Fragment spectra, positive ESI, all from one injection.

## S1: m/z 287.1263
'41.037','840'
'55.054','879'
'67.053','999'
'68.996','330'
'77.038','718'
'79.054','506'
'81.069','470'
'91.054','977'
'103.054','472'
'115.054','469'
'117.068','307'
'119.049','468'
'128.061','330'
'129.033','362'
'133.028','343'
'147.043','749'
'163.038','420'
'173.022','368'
Ion formula probably C17H19O4+. tR 2.1 min.
Fragment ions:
  41.037: C3H5+
  55.054: C4H7+
  67.053: C5H7+
  68.996: C3HO2+
  77.038: C6H5+
  79.054: C6H7+
  81.069: C6H9+
  91.054: C7H7+
  103.054: C8H7+
  115.054: C9H7+
  117.068: C9H9+
  119.049: C8H7O+
  129.033: C9H5O+
  133.028: C8H5O2+
  147.043: C9H7O2+
  163.038: C9H7O3+

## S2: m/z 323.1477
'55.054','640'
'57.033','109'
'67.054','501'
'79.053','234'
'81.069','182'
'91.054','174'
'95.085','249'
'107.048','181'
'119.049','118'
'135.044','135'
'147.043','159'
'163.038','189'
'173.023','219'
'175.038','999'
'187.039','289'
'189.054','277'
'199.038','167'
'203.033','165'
Likely metal adduct ion. tR 2.1 min.

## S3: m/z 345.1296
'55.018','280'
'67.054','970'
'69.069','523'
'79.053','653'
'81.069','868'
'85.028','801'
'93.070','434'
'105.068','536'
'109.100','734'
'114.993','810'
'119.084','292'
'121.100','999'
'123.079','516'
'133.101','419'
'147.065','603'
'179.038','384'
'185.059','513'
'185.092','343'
Likely formula C17H22O6 ([M+Na]+, ion C17H22NaO6+). Another ion of the same compound would help confirm this. tR 2.2 min.
Fragment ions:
  55.018: C3H3O+
  67.054: C5H7+
  69.069: C5H9+
  81.069: C6H9+
  93.070: C7H9+
  133.101: C10H13+
  147.065: C6H11O4+
  185.059: C12H9O2+
  185.092: C11H14NaO+

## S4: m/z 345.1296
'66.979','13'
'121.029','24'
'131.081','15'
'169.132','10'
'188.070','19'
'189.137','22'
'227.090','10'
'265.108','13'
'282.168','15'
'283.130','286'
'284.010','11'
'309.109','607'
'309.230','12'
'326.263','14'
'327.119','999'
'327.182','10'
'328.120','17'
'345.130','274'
Ion formula probably C17H22NaO6+. Another ion of the same compound would help confirm this. tR 2.1 min.
Fragment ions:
  283.130: C16H20NaO3+
  327.119: C17H20NaO5+
  345.130: precursor

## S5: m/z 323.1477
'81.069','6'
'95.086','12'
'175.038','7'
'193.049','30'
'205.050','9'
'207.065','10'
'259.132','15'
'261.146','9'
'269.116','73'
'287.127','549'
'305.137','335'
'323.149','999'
Likely formula C17H22O6 ([M+H]+, ion C17H23O6+). tR 2.2 min.
Fragment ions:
  193.049: C10H9O4+
  269.116: C17H17O3+
  287.127: C17H19O4+
  305.137: C17H21O5+
  323.149: precursor

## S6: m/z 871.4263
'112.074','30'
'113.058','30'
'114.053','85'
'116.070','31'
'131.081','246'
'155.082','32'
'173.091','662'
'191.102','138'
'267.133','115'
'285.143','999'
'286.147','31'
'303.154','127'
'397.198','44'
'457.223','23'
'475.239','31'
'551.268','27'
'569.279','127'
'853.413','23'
Likely formula C39H62N6O16 ([M+H]+, ion C39H63N6O16+). A better scan would help confirm this. tR 2.1 min.
Chance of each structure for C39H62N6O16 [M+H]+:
  CC(=O)NC(CCCN(O)C(=O)C=C(C)CCOC(=O)C(CCCN(O)C(=O)C=C(C)CCOC(=O)C(CCCN(O)C(=O)C=C(C)CCO)NC(C)=O)NC(C)=O)C(=O)O (in silico) 18%
  not listed 82%
Fragment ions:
  131.081: C5H11N2O2+
  173.091: C7H13N2O3+

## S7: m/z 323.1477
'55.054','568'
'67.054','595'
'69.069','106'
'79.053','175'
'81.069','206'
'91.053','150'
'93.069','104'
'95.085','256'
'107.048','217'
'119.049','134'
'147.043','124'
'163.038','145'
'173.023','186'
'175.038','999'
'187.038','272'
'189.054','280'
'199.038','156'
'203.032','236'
Likely metal adduct ion. tR 2.1 min.

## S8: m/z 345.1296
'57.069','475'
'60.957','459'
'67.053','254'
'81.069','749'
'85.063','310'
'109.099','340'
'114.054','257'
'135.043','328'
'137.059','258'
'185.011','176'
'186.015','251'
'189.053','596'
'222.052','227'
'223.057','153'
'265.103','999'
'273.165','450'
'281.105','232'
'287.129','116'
Ion formula probably C17H22NaO6+. Another ion of the same compound would help confirm this. tR 2.1 min.
Fragment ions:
  57.069: C4H9+
  81.069: C6H9+
  85.063: C5H9O+
  135.043: C8H7O2+
  137.059: C8H9O2+
  287.129: C17H19O4+

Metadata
Source: Penicillium atrosanguineum
Instrument: 6545 Q-TOF LC/MS
Strain: 34669
Extract: methanol 1:1
Medium: YES
Time: 11 days
Genotype: wild type
Dataset: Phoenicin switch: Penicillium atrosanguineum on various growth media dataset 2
